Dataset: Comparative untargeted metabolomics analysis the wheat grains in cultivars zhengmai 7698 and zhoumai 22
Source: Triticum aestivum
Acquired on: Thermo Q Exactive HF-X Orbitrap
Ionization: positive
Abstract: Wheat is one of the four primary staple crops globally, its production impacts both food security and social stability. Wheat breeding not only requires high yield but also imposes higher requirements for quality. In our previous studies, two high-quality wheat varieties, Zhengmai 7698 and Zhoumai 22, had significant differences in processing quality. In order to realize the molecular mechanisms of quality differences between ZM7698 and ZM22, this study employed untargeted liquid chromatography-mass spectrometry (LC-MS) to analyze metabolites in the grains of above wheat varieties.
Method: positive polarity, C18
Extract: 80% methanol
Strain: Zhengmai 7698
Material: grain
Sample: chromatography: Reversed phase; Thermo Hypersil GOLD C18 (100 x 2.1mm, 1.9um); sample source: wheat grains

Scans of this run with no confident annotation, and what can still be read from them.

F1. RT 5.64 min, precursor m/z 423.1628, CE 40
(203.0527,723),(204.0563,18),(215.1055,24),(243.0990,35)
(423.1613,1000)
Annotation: C19H28NaO9+; most likely C19H28O9 as [M+Na]+. No structure assigned.

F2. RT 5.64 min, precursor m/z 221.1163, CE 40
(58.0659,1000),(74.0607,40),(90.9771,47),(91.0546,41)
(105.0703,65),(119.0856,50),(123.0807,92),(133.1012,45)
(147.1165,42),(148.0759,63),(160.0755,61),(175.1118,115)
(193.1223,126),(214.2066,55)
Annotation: Tentative composition C13H17O3+. This ion alone may not settle the call. The spectrum may be mixed.

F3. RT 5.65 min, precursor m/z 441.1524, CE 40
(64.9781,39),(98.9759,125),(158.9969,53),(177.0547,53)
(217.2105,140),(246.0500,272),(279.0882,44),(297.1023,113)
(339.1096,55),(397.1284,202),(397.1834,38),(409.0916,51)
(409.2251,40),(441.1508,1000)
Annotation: Unknown. The spectrum may be mixed.

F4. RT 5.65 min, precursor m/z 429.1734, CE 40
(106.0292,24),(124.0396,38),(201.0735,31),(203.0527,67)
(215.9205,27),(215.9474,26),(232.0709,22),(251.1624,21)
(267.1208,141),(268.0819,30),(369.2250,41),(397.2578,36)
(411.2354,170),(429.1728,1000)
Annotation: Neutral losses: C6H10O5 to 267.1208. Fragments with one fitting formula: 124.0396 C6H6NO2+. The spectrum may be mixed.

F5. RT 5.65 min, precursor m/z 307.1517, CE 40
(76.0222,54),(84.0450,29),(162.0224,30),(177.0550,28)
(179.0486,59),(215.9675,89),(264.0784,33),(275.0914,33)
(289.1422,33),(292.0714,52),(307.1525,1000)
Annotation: Neutral losses: H2O to 289.1422. Tentative composition C15H24NaO5+. A better scan would help confirm this. The spectrum may be mixed.

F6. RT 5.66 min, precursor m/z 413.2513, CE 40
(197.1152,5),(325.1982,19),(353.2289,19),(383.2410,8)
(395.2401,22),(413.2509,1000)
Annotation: Neutral losses: CH2O to 383.2410. C20H38NaO7+; most likely C20H38O7 as [M+Na]+. No structure assigned.

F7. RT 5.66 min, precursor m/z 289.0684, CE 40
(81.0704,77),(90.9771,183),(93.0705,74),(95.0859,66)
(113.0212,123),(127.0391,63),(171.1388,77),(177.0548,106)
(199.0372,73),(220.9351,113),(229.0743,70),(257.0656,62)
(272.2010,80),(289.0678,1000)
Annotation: C13H14NaO6+; most likely C13H14O6 as [M+Na]+. No structure assigned. The spectrum may be mixed.

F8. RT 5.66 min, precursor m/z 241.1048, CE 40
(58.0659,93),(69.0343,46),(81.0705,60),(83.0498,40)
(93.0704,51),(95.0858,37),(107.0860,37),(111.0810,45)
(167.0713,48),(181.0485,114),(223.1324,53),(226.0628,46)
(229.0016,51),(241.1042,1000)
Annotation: Fragments with one fitting formula: 167.0713 C9H11O3+, 81.0705 C6H9+, 58.0659 C3H8N+. The spectrum may be mixed.

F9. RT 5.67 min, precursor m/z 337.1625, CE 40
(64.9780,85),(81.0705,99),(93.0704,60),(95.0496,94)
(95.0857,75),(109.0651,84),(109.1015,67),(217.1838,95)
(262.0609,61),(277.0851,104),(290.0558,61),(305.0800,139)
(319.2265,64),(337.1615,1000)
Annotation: Tentative composition C16H26NaO6+. This spectrum alone may not be enough to confirm it. The spectrum may be mixed.

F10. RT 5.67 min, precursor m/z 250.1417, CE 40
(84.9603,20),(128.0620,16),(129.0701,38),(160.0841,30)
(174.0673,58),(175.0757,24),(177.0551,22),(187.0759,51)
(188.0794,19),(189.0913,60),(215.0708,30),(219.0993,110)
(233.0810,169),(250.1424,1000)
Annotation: Neutral losses: CH5N to 219.0993. Tentative composition C12H21NNaO3+. This ion alone may not settle the call.

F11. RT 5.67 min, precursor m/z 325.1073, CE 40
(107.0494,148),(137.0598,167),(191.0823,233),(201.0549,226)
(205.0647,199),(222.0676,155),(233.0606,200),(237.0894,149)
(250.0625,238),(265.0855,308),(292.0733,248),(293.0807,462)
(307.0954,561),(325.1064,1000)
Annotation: Neutral losses: CH4O to 293.0807. Ion formula C19H17O5+; adduct and structure open. The spectrum may be mixed.
Ranked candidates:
COc1cc(-c2cc3cc(C=CC=O)cc(OC)c3o2)ccc1O as [M+H]+, p=10%
Decarboxylated 8,5'-diferulic acid, COc1cc(C=Cc2cc(C=CC(=O)O)cc(OC)c2O)ccc1O as [M+H-H2O]+, p=5%
not listed, p=85%

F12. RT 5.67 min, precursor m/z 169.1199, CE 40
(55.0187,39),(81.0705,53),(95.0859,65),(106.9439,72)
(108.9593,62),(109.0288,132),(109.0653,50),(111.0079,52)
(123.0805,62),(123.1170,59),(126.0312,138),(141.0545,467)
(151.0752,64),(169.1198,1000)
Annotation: Fragments with one fitting formula: 109.0653 C7H9O+, 95.0859 C7H11+.

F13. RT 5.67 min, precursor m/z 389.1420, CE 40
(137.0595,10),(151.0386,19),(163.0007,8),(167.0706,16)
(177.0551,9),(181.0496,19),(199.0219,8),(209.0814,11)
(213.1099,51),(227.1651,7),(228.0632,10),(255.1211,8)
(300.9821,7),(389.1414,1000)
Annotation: Neutral losses: C6H8O6 to 213.1099.

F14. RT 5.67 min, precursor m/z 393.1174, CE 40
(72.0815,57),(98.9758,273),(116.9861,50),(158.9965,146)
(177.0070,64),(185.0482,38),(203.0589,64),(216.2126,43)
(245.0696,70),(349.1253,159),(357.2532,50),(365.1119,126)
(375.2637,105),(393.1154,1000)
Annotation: Fragments with one fitting formula: 72.0815 C4H10N+. The spectrum may be mixed.

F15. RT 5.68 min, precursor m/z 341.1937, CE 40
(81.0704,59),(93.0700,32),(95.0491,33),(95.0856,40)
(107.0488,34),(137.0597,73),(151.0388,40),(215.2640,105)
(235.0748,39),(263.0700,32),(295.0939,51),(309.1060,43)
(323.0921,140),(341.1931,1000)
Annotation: Tentative composition C16H30NaO6+. This spectrum alone may not be enough to confirm it. The spectrum may be mixed.

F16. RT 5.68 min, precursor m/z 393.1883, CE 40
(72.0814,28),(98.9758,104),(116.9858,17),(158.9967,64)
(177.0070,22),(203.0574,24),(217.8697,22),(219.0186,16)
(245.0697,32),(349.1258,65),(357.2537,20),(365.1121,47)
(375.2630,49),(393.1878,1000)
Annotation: Fragments with one fitting formula: 72.0814 C4H10N+.

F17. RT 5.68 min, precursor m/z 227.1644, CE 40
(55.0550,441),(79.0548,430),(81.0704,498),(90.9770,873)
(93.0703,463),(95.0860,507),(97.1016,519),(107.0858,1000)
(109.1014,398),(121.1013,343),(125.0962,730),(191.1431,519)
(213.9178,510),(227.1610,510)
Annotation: Neutral losses: 2 H2O to 191.1431. C13H23O3+; most likely C13H22O3 as [M+H]+. No structure assigned. The spectrum may be mixed.

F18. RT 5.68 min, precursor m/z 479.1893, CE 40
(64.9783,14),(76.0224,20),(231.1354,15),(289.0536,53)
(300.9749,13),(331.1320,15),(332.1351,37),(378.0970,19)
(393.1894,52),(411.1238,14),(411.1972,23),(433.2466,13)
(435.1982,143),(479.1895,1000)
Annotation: Neutral losses: C3H2O3 to 393.1894. C22H32NaO10+; most likely C22H32O10 as [M+Na]+. No structure assigned.
Ranked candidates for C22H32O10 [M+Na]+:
CC1=CC(=O)CC(C)(C)C1C=CC(C)OC1OC(COC(=O)CC(=O)O)C(O)C(O)C1O (in silico), p=13%
not listed, p=87%

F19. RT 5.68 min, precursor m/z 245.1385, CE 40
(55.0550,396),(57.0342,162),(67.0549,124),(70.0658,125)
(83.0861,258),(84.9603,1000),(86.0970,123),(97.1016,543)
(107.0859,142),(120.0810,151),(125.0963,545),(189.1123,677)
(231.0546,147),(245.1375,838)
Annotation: Fragments with one fitting formula: 125.0963 C8H13O+, 97.1016 C7H13+, 55.0550 C4H7+. The spectrum may be mixed.

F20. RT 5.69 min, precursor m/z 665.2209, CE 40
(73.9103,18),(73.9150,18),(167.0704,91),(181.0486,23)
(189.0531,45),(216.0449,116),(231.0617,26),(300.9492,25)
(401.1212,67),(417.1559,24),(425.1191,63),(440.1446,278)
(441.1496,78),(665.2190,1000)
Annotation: C33H38NaO13+; most likely C33H38O13 as [M+Na]+. No structure assigned.

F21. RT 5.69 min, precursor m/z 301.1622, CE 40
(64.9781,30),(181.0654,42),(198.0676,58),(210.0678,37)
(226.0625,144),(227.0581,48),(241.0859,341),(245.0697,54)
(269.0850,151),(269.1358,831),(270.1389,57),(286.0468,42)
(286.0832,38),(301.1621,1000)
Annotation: Neutral losses: CH4O to 269.1358. Tentative composition C13H26NaO6+. This ion alone may not settle the call. The spectrum may be mixed.

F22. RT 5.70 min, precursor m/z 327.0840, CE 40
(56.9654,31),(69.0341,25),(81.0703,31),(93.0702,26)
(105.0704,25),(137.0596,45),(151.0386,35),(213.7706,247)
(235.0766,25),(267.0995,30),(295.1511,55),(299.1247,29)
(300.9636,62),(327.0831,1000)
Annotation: Tentative composition C16H16NaO6+. A better scan would help confirm this. The spectrum may be mixed.

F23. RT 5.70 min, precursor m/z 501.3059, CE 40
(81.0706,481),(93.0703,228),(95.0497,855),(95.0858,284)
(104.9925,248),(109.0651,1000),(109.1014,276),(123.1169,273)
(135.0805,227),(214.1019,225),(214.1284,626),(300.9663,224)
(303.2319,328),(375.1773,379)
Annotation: C26H45O9+; most likely C26H44O9 as [M+H]+. No structure assigned.

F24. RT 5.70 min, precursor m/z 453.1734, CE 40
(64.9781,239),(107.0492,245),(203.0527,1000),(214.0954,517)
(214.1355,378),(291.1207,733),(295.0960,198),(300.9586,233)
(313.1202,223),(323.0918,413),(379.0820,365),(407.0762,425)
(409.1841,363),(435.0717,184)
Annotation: Neutral losses: CO2 to 409.1841, C6H10O5 to 291.1207. Fragments with one fitting formula: 107.0492 C7H7O+.

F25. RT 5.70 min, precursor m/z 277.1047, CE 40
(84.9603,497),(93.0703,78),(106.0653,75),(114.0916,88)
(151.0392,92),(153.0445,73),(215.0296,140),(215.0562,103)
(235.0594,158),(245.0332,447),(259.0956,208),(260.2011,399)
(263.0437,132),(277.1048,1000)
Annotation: Neutral losses: H2O to 259.0956, C3H6 to 235.0594. Tentative composition C13H18NaO5+. This spectrum alone may not be enough to confirm it. The spectrum may be mixed.

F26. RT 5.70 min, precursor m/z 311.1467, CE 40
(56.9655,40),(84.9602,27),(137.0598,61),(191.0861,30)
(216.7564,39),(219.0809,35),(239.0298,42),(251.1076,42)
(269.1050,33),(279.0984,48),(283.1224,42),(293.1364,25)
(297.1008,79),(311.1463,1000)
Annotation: Neutral losses: H2O to 293.1364. Tentative composition C14H24NaO6+. A better scan would help confirm this. The spectrum may be mixed.

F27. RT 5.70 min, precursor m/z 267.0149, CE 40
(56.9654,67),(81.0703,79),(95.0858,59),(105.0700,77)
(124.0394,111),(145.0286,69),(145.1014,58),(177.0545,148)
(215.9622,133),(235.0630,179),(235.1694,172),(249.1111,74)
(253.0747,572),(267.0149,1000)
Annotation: Not annotated. The spectrum may be mixed.

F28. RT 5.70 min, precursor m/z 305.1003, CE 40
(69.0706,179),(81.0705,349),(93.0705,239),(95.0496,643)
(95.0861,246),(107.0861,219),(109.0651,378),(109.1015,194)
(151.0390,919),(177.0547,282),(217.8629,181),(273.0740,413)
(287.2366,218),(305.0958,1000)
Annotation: Neutral losses: CH4O to 273.0740. Fragments with one fitting formula: 109.0651 C7H9O+, 95.0496 C6H7O+, 81.0705 C6H9+. The spectrum may be mixed.

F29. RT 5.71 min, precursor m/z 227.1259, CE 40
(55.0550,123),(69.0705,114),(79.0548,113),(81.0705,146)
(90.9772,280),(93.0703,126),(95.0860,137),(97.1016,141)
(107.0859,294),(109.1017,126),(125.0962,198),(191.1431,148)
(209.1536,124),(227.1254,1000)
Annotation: C10H20NaO4+; most likely C10H20O4 as [M+Na]+. No structure assigned. A better scan would help confirm this. The spectrum may be mixed.
